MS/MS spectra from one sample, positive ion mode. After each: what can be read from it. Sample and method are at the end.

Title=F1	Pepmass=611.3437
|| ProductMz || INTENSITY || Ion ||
|| 611.3441 || 100.00 || C33H47N4O7+ precursor ||
|| 293.1860 || 73.78 || C16H25N2O3+ ||
|| 168.1017 || 62.55 || C9H14NO2+ ||
|| 150.0914 || 41.65 || C9H12NO+ ||
|| 275.1727 || 19.75 || C16H23N2O2+ ||
|| 609.3215 || 18.41 ||  ||
|| 294.1857 || 15.58 || C20H24NO+ ||
|| 217.0644 || 14.03 || C16H9O+ ||
|| 166.0860 || 12.99 || C9H12NO2+ ||
|| 169.1059 || 7.86 ||  ||
|| 291.1664 || 7.71 ||  ||
|| 233.1674 || 6.32 ||  ||
|| 293.1479 || 5.17 || C15H21N2O4+ ||
|| 167.0884 || 4.58 ||  ||
|| 277.1542 || 4.23 || C15H21N2O3+ ||
|| 108.0814 || 3.53 || C7H10N+ ||
|| 533.3322 || 3.43 ||  ||
|| 218.1020 || 2.84 ||  ||
|| 269.1997 || 2.79 ||  ||
|| 609.4156 || 2.69 ||  ||
|| 593.3422 || 2.59 ||  ||
|| 273.1567 || 2.54 ||  ||
|| 591.3378 || 2.49 ||  ||
|| 549.3240 || 2.44 ||  ||
|| 194.0816 || 2.34 ||  ||
|| 572.2599 || 2.34 ||  ||
|| 147.0624 || 2.24 ||  ||
|| 388.1826 || 2.24 ||  ||
//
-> Ion C33H47N4O7+, likely [M+H]+ of C33H46N4O7; structure open. It comes off at 4.7 min.

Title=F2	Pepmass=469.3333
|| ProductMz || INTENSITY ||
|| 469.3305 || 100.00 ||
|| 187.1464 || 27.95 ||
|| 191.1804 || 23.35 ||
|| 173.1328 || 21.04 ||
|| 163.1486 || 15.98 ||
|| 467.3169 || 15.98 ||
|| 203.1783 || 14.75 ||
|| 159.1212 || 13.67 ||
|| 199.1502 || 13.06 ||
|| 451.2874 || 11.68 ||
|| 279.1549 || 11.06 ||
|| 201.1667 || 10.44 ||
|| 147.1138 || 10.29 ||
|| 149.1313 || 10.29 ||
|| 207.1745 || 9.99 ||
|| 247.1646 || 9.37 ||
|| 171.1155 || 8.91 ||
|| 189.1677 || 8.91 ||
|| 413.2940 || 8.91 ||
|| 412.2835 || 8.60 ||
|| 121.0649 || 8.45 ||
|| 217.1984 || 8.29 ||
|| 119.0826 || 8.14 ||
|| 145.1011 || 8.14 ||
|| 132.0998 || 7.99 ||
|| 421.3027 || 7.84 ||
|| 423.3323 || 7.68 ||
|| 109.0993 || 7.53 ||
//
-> Tentative composition C30H45O4+. It comes off at 4.7 min.

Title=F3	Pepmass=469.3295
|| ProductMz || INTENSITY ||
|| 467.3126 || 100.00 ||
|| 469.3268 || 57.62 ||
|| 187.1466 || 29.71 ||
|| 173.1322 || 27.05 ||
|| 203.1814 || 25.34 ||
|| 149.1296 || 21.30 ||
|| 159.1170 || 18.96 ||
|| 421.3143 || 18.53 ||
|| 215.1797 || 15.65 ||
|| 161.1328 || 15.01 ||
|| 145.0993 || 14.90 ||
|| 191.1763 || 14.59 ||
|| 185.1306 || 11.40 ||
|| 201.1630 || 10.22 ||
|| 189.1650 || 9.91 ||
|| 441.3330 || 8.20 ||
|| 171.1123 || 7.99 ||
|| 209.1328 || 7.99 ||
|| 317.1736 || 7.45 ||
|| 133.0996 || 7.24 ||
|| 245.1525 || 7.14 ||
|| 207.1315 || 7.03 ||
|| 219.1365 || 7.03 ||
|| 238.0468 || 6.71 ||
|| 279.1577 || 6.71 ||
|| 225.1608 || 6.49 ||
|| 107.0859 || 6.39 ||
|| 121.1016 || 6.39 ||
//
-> Tentative composition C30H45O4+. A better scan would help confirm this. It comes off at 4.7 min.

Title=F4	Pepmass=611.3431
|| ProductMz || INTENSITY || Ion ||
|| 611.3430 || 100.00 || C33H47N4O7+ precursor ||
|| 293.1874 || 73.63 ||  ||
|| 168.1000 || 67.09 ||  ||
|| 150.0910 || 15.82 || C9H12NO+ ||
|| 276.1793 || 15.61 || C13H26NO5+ ||
|| 275.1801 || 14.77 || C21H23+ ||
|| 142.9427 || 12.66 ||  ||
|| 608.3310 || 11.60 ||  ||
|| 294.1900 || 11.40 ||  ||
|| 561.3073 || 10.76 || C32H41N4O5+ ||
|| 162.0218 || 9.07 ||  ||
|| 494.3303 || 9.07 ||  ||
|| 175.1161 || 8.86 ||  ||
|| 608.8569 || 8.44 ||  ||
|| 609.3406 || 8.44 ||  ||
|| 177.0557 || 8.23 || C13H7N+• ||
|| 148.0741 || 7.81 || C9H10NO+ ||
|| 217.1956 || 7.81 || C16H25+ ||
|| 492.8811 || 7.81 ||  ||
|| 608.2181 || 7.81 ||  ||
|| 464.8120 || 7.39 ||  ||
|| 546.2671 || 7.17 ||  ||
|| 544.2407 || 6.96 ||  ||
|| 575.3333 || 6.96 ||  ||
|| 126.0897 || 6.75 ||  ||
|| 144.0994 || 6.75 ||  ||
|| 245.1113 || 6.75 || C10H17N2O5+ ||
|| 518.2235 || 6.75 ||  ||
//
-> Ion C33H47N4O7+, likely [M+H]+ of C33H46N4O7; structure open. Likely class: Tetrapyrroles and derivatives. A better scan would help confirm this. It comes off at 4.7 min.

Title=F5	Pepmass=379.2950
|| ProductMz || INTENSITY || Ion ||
|| 379.2948 || 100.00 || C22H39N2O3+ precursor ||
|| 361.2845 || 45.61 || C22H37N2O2+ ||
|| 344.2568 || 9.77 || C22H34NO2+ ||
|| 362.2884 || 8.89 ||  ||
|| 273.1869 || 5.67 ||  ||
|| 245.1893 || 4.88 || C17H25O+ ||
|| 147.0797 || 2.75 || C10H11O+ ||
|| 175.1100 || 2.28 || C12H15O+ ||
|| 157.1003 || 2.26 || C12H13+ ||
|| 123.1146 || 2.25 ||  ||
|| 189.1293 || 2.19 ||  ||
|| 290.2077 || 2.17 ||  ||
|| 151.0739 || 2.14 || C9H11O2+ ||
|| 227.1769 || 2.01 ||  ||
|| 255.1703 || 1.99 || C13H23N2O3+ ||
|| 345.2600 || 1.92 ||  ||
|| 203.1044 || 1.82 ||  ||
|| 175.0754 || 1.69 ||  ||
|| 185.0974 || 1.68 ||  ||
|| 135.0820 || 1.65 ||  ||
|| 293.1394 || 1.58 ||  ||
|| 163.0733 || 1.51 ||  ||
|| 363.2895 || 1.45 ||  ||
|| 199.1097 || 1.42 ||  ||
|| 161.0932 || 1.40 ||  ||
//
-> Ion C22H39N2O3+, likely [M+H]+ of C22H38N2O3; structure open. It comes off at 4.8 min.

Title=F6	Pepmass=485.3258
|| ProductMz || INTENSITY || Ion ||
|| 467.3114 || 100.00 || C30H43O4+ ||
|| 457.3798 || 71.04 ||  ||
|| 448.3746 || 67.58 ||  ||
|| 485.3227 || 63.38 || C30H45O5+ precursor ||
|| 201.1629 || 49.27 || C15H21+ ||
|| 173.1317 || 35.16 || C13H17+ ||
|| 468.3194 || 35.16 || C30H44O4+• ||
|| 457.8784 || 34.01 ||  ||
|| 111.0796 || 32.10 || C7H11O+ ||
|| 133.1013 || 31.05 || C10H13+ ||
|| 219.1750 || 28.74 || C15H23O+ ||
|| 448.8736 || 28.64 ||  ||
|| 163.1484 || 28.00 || C12H19+ ||
|| 161.1332 || 25.78 ||  ||
|| 175.1466 || 23.05 || C13H19+ ||
|| 219.1371 || 22.11 || C14H19O2+ ||
|| 185.1319 || 21.79 || C14H17+ ||
|| 121.1013 || 21.47 || C9H13+ ||
|| 439.3199 || 21.06 || C29H43O3+ ||
|| 95.0851 || 19.90 || C7H11+ ||
|| 455.3213 || 18.74 ||  ||
|| 466.8868 || 16.63 ||  ||
|| 145.1008 || 16.53 || C11H13+ ||
|| 135.1173 || 16.32 || C10H15+ ||
|| 189.1622 || 15.89 || C14H21+ ||
|| 203.1803 || 15.69 ||  ||
|| 215.1767 || 15.48 ||  ||
|| 123.1154 || 15.26 || C9H15+ ||
//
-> Ion C30H45O5+, likely [M+H]+ of C30H44O5; structure open. It comes off at 4.8 min.

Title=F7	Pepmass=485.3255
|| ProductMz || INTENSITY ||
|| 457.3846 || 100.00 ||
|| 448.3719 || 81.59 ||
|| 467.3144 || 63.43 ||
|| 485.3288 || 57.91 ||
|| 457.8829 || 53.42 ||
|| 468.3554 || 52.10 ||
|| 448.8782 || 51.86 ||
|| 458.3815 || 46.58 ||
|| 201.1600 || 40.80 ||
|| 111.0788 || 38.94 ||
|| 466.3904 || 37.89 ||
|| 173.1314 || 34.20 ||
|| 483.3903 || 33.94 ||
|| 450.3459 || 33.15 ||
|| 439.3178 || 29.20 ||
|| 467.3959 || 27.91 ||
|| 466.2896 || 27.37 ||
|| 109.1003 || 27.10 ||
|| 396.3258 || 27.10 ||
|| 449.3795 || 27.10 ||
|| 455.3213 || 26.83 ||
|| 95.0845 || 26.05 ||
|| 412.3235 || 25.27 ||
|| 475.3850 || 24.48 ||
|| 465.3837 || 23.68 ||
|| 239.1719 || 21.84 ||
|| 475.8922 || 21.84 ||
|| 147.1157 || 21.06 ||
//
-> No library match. No confident formula. Precursor loses H2O to 467.3144, CH2O2 to 439.3178. By mass alone: 109.1003 C8H13+. It comes off at 4.8 min.

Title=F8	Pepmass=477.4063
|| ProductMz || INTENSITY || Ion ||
|| 477.4053 || 100.00 || C29H53N2O3+ precursor ||
|| 459.3906 || 45.12 || C29H51N2O2+ ||
|| 475.3918 || 22.00 ||  ||
|| 441.3826 || 20.59 || C29H49N2O+ ||
|| 460.3944 || 11.83 ||  ||
|| 475.3382 || 11.18 ||  ||
|| 474.3236 || 10.25 ||  ||
|| 457.3721 || 9.04 ||  ||
|| 442.3880 || 8.76 ||  ||
|| 458.3430 || 7.73 ||  ||
|| 475.2610 || 7.55 ||  ||
|| 191.1418 || 6.62 || C13H19O+ ||
|| 393.3079 || 5.78 || C23H41N2O3+ ||
|| 199.1461 || 4.38 || C15H19+ ||
|| 109.1055 || 4.19 ||  ||
|| 173.1308 || 4.10 || C13H17+ ||
|| 374.2155 || 4.10 ||  ||
|| 441.3359 || 4.01 ||  ||
|| 447.7855 || 4.01 ||  ||
|| 161.1321 || 3.73 || C12H17+ ||
|| 466.2094 || 3.63 ||  ||
|| 339.2699 || 3.54 ||  ||
|| 472.2235 || 3.45 ||  ||
|| 103.1249 || 3.35 ||  ||
|| 201.1713 || 3.35 ||  ||
|| 470.2663 || 3.35 ||  ||
|| 293.2568 || 3.26 || C18H33N2O+ ||
|| 93.0674 || 3.17 ||  ||
//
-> Tentative composition C29H53N2O3+. It comes off at 4.8 min.

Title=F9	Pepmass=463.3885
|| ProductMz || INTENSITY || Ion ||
|| 463.3900 || 100.00 || C28H51N2O3+ precursor ||
|| 427.3696 || 14.54 || C28H47N2O+ ||
|| 445.3773 || 13.84 || C28H49N2O2+ ||
|| 410.3419 || 6.92 || C28H44NO+ ||
|| 446.3832 || 6.01 ||  ||
|| 428.3671 || 5.73 ||  ||
|| 461.3026 || 3.74 ||  ||
|| 133.0979 || 2.93 ||  ||
|| 154.1239 || 2.86 ||  ||
|| 411.3419 || 2.74 ||  ||
|| 428.3338 || 2.55 ||  ||
|| 429.3574 || 2.55 || C28H47NO2+• ||
|| 444.3101 || 2.04 ||  ||
|| 199.1486 || 1.98 || C15H19+ ||
|| 145.1003 || 1.92 || C11H13+ ||
|| 208.0635 || 1.86 ||  ||
|| 148.0726 || 1.79 ||  ||
|| 149.1330 || 1.76 || C11H17+ ||
|| 215.1760 || 1.73 || C11H23N2O2+ ||
|| 161.1304 || 1.70 ||  ||
|| 157.1005 || 1.64 || C12H13+ ||
|| 417.8252 || 1.57 ||  ||
|| 206.1561 || 1.48 ||  ||
|| 440.9008 || 1.48 ||  ||
|| 322.2608 || 1.45 ||  ||
|| 419.3318 || 1.42 ||  ||
|| 437.3464 || 1.42 ||  ||
|| 135.1171 || 1.38 || C10H15+ ||
//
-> Tentative composition C28H51N2O3+. It comes off at 4.8 min.

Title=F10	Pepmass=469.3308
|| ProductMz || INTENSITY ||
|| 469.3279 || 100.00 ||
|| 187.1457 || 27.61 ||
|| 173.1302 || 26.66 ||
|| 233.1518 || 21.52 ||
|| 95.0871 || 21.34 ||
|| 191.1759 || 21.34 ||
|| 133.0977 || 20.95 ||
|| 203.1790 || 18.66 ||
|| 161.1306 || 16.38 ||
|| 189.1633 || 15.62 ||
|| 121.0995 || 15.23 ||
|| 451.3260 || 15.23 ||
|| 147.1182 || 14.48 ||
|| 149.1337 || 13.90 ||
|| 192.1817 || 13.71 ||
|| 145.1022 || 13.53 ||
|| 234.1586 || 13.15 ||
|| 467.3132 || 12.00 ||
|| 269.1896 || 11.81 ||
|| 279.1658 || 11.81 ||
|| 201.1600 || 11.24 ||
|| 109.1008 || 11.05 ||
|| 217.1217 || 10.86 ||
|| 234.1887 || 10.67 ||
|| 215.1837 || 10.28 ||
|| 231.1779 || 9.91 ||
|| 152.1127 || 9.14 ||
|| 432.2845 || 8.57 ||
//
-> Tentative composition C30H45O4+. It comes off at 4.8 min.

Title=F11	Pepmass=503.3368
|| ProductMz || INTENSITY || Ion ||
|| 485.3300 || 100.00 ||  ||
|| 467.3122 || 83.59 || C30H43O4+ ||
|| 503.3383 || 64.21 || C30H47O6+ precursor ||
|| 449.2993 || 36.28 ||  ||
|| 486.3292 || 33.98 || C30H46O5+• ||
|| 173.1312 || 31.69 || C13H17+ ||
|| 468.3222 || 30.05 || C30H44O4+• ||
|| 185.1317 || 28.91 || C14H17+ ||
|| 201.1592 || 22.33 ||  ||
|| 247.1745 || 22.17 ||  ||
|| 157.1015 || 21.18 || C12H13+ ||
|| 421.3055 || 20.36 || C29H41O2+ ||
|| 464.2845 || 19.87 ||  ||
|| 221.1496 || 19.21 ||  ||
|| 161.1320 || 18.40 || C12H17+ ||
|| 457.3279 || 17.90 || C29H45O4+ ||
|| 439.3176 || 17.74 || C29H43O3+ ||
|| 133.0982 || 17.24 ||  ||
|| 159.1157 || 17.24 || C12H15+ ||
|| 175.1475 || 16.42 || C13H19+ ||
|| 501.3210 || 16.09 ||  ||
|| 229.1606 || 14.94 ||  ||
|| 189.1190 || 14.45 ||  ||
|| 219.1364 || 14.28 || C14H19O2+ ||
|| 501.3522 || 14.12 ||  ||
|| 187.1471 || 13.46 || C14H19+ ||
|| 483.3606 || 13.31 ||  ||
|| 121.1012 || 12.98 || C9H13+ ||
//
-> Ion C30H47O6+, likely [M+H]+ of C30H46O6; structure open. Likely class: Prenol lipids. It comes off at 4.8 min.

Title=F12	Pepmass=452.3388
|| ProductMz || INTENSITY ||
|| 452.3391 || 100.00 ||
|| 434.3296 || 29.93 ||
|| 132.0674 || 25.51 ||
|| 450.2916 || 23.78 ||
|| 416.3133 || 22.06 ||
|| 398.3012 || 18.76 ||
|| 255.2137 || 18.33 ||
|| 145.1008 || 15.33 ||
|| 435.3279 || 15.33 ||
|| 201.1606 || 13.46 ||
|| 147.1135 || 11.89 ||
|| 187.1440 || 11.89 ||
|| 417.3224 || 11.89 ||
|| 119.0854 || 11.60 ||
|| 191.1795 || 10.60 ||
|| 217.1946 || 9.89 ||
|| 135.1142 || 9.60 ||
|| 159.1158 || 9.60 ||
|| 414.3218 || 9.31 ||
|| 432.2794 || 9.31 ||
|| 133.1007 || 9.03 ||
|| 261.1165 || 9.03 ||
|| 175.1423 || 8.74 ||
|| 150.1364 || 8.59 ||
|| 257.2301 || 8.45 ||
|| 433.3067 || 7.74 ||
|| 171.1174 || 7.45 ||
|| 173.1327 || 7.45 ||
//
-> Tentative composition C26H46NO5+. It comes off at 4.8 min.

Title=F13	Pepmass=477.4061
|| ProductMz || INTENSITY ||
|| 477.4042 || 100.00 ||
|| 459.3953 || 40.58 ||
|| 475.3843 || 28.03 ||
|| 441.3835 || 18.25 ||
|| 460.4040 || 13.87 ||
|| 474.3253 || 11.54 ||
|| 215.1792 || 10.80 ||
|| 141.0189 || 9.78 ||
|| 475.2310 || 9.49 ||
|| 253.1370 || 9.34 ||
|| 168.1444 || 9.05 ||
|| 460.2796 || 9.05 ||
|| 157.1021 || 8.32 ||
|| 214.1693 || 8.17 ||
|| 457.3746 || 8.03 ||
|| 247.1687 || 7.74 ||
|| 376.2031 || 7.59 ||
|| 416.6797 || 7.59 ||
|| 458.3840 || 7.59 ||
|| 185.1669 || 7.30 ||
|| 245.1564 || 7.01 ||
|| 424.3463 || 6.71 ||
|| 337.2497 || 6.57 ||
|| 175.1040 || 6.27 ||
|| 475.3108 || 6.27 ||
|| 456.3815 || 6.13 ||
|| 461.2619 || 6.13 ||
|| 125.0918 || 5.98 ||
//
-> Ion formula C29H53N2O3+; adduct and structure open. A better scan would help confirm this. It comes off at 4.8 min.

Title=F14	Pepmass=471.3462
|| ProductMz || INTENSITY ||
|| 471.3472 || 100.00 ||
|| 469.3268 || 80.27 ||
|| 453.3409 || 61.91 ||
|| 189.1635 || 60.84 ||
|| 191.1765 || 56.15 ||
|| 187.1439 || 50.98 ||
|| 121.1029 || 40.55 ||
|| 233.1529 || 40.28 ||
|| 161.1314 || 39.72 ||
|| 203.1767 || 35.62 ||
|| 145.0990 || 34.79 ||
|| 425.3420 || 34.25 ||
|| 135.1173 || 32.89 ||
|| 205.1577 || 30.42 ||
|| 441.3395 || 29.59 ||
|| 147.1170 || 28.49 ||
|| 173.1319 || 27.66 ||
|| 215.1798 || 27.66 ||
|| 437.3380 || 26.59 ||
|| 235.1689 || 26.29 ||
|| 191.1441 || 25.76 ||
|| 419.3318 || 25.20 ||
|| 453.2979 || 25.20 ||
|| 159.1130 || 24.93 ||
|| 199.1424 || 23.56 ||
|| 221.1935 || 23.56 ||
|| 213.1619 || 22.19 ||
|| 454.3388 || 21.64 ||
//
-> Ion C30H47O4+, likely [M+H]+ of C30H46O4; structure open. It comes off at 4.8 min.

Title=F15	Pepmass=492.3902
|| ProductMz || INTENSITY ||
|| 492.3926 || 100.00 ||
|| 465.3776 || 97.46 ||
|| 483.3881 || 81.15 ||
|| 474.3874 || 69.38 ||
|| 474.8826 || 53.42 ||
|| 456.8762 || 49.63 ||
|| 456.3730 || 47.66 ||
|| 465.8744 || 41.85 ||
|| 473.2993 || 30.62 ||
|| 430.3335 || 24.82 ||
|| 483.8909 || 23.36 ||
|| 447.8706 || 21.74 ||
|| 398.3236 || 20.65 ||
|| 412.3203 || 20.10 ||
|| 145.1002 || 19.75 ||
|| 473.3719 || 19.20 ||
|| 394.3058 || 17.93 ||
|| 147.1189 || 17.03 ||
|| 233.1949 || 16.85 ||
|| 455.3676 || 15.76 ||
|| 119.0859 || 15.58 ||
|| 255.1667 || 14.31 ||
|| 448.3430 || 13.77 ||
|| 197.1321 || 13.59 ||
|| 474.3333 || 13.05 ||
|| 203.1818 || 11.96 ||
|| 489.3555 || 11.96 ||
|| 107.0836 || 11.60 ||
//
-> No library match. No confident formula. Precursor loses HCN to 465.3776. By mass alone: 145.1002 C11H13+, 119.0859 C9H11+. It comes off at 4.8 min.

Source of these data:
Organism or sample type: Mus musculus
Mass spectrometer: maXis
Preparation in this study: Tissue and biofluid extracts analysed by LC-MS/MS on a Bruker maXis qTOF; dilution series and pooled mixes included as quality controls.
Material: feces
Dataset: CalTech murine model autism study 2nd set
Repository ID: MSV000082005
